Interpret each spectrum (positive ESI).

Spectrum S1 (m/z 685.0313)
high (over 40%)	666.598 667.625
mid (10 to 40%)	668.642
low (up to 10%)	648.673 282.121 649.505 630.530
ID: Likely inorganic or metal-containing ion. Estimated probability 0.65. It comes off at 651 s.

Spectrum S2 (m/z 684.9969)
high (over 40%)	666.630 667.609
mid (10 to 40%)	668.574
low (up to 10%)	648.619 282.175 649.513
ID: Likely inorganic or metal-containing ion. Estimated probability 0.80. It comes off at 690 s.

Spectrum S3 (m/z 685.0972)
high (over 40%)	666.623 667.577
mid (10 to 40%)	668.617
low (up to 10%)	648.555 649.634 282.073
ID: Likely inorganic or metal-containing ion. Estimated probability 0.65. It comes off at 724 s.

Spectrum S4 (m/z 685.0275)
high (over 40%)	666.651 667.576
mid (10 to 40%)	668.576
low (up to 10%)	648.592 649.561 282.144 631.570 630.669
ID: Likely inorganic or metal-containing ion. Estimated probability 0.65. It comes off at 765 s.

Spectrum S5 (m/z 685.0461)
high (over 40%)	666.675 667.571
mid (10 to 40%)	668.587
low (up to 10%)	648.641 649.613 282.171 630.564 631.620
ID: Likely inorganic or metal-containing ion. Estimated probability 0.65. It comes off at 772 s.

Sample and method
Source: Fungi
Mass spectrometer: amaZon X
Preparation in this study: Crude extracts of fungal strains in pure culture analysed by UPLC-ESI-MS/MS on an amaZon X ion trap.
Sample metadata: setting: root endosphere isolate; material: crude extract of pure fungal culture; method: UPLC-ESI-MS/MS, amaZon X
Title: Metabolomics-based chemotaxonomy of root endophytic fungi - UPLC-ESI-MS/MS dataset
